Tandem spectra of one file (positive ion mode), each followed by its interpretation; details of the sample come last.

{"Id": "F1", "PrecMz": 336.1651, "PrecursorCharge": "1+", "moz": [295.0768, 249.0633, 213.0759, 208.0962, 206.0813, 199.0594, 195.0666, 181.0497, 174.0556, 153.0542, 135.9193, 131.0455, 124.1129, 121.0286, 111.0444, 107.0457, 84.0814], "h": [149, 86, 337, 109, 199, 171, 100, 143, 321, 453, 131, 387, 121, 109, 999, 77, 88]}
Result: Fragments with one fitting formula: 111.0444 C6H7O2+, 84.0814 C5H10N+. Retention time: 2.6 min.

{"Id": "F2", "PrecMz": 175.0389, "PrecursorCharge": "1+", "moz": [175.0390, 165.0547, 157.0430, 156.9668, 155.1385, 151.9603, 151.9391, 148.9767, 147.0440, 144.9661, 133.9499, 133.9282, 133.1013, 129.1108, 129.0338, 126.9555, 123.9654, 119.0858, 119.0494, 113.9640, 110.9602, 107.0501, 105.9554, 92.9500, 91.0547, 86.9735, 86.9340, 84.9602], "h": [595, 68, 22, 13, 11, 23, 26, 15, 999, 45, 64, 14, 12, 11, 25, 142, 14, 21, 330, 11, 13, 10, 20, 31, 490, 23, 11, 11], "label": ["C10H7O3+ precursor", "", "", "", "", "", "", "", "C9H7O2+ loss of CO", "", "", "", "", "", "", "", "", "", "C8H7O+ loss of C2O2", "", "", "", "", "", "C7H7+ loss of C3O3", "", "", ""]}
Result: Composition C10H7O3+; not identified further. A better scan would help confirm this. Retention time: 2.5 min.

{"Id": "F3", "PrecMz": 320.1697, "PrecursorCharge": "1+", "moz": [279.0475, 275.1123, 266.1027, 248.0914, 243.0855, 225.0756, 211.0600, 207.0653, 197.0814, 193.0495, 191.0898, 190.0865, 179.0703, 165.0548, 155.0705, 151.0753, 147.0440, 141.0546, 137.0595, 131.0536, 130.0500, 127.0753, 123.0442, 113.0600, 109.0651, 103.0394, 95.0496, 85.0290], "h": [78, 88, 172, 72, 110, 639, 485, 361, 70, 361, 456, 229, 405, 307, 77, 56, 133, 290, 90, 227, 536, 67, 999, 170, 59, 264, 147, 79], "label": ["", "C12H19O7+ loss of C2H7N", "", "", "", "C11H13O5+ loss of C3H13NO2", "", "C11H11O4+ loss of C3H15NO3", "", "", "", "C11H12NO2+ loss of C3H14O5", "", "C9H9O3+ loss of C5H17NO4", "C8H11O3+ loss of C6H15NO4", "C9H11O2+ loss of C5H15NO5", "C9H7O2+ loss of C5H19NO5", "C7H9O3+ loss of C7H17NO4", "C8H9O2+ loss of C6H17NO5", "", "", "C7H11O2+ loss of C7H15NO5", "C7H7O2+ loss of C7H19NO5", "C6H9O2+", "C7H9O+", "C4H7O3+", "C6H7O+", "C4H5O2+"]}
Result: Best ion formula, uncertain: C14H26NO7+. Retention time: 2.5 min.

{"Id": "F4", "PrecMz": 306.1543, "PrecursorCharge": "1+", "moz": [289.0899, 265.0677, 262.1266, 260.1111, 247.0573, 243.1097, 243.0861, 229.0485, 225.0758, 217.1052, 215.0317, 211.0599, 207.0652, 193.0496, 191.0898, 190.0864, 179.0702, 179.0352, 175.0388, 165.0547, 151.0391, 147.0445, 141.0545, 137.0598, 123.0441, 109.0653, 103.0391, 98.9759], "h": [171, 392, 117, 48, 582, 53, 835, 60, 226, 47, 93, 447, 113, 999, 242, 99, 36, 32, 482, 264, 75, 52, 61, 152, 166, 100, 32, 33], "label": ["", "", "", "", "", "", "C11H15O6+ loss of C2H9NO", "", "C11H13O5+ loss of C2H11NO2", "", "", "C10H11O5+ loss of C3H13NO2", "C11H11O4+ loss of C2H13NO3", "C10H9O4+ loss of C3H15NO3", "", "C11H12NO2+ loss of C2H12O5", "", "", "C10H7O3+ loss of C3H17NO4", "C9H9O3+ loss of C4H15NO4", "C8H7O3+ loss of C5H17NO4", "C9H7O2+ loss of C4H17NO5", "C7H9O3+ loss of C6H15NO4", "C8H9O2+ loss of C5H15NO5", "C7H7O2+ loss of C6H17NO5", "C7H9O+ loss of C6H15NO6", "", ""]}
Result: C13H24NO7+; most likely C13H20O7 as [M+NH4]+. No structure assigned. Retention time: 2.5 min.

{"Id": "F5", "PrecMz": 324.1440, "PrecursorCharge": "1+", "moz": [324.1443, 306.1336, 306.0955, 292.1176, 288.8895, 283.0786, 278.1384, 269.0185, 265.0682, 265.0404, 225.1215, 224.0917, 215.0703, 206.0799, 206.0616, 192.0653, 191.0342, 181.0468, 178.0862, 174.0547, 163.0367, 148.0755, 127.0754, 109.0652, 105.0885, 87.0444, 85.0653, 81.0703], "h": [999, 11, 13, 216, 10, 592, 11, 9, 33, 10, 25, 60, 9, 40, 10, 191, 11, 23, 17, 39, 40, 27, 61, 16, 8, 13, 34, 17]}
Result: Composition C16H22NO6+; not identified further. A better scan would help confirm this. Retention time: 2.6 min.

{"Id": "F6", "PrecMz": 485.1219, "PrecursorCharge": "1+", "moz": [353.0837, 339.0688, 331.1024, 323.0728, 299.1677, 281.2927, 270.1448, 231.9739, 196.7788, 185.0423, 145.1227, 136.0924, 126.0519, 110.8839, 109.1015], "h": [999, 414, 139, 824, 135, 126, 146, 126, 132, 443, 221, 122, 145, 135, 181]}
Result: Fragments with one fitting formula: 145.1227 C8H17O2+, 109.1015 C8H13+. Retention time: 2.5 min.

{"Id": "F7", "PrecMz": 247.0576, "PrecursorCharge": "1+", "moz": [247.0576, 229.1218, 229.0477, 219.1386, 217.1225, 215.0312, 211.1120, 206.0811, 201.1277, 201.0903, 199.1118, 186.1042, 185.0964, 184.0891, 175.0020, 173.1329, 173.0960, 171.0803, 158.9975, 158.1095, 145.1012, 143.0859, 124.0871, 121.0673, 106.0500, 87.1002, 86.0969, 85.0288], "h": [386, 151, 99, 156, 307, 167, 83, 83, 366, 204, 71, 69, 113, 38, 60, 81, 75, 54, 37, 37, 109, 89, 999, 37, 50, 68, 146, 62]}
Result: Mass differences fit CH4O to 215.0312. Fragments with one fitting formula: 124.0871 C6H10N3+, 86.0969 C5H12N+, 85.0288 C4H5O2+. Retention time: 2.6 min.

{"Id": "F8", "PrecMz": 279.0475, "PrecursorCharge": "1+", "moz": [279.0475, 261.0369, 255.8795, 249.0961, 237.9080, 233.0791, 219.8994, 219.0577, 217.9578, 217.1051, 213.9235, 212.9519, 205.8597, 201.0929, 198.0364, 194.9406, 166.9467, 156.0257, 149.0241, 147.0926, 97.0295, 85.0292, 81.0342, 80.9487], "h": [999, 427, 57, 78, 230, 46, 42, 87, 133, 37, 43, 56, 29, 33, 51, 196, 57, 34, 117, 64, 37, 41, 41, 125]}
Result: Reads as inorganic or metal-containing ion. Retention time: 2.6 min.

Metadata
Source: Stachytarpheta cayennensis
Mass spectrometer: Q Exactive
Method: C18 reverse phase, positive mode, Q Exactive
Material: plant
Latitude and longitude as deposited: 21.63 N, 158.05 W
Extract: methanol-water (4:1)
Dataset: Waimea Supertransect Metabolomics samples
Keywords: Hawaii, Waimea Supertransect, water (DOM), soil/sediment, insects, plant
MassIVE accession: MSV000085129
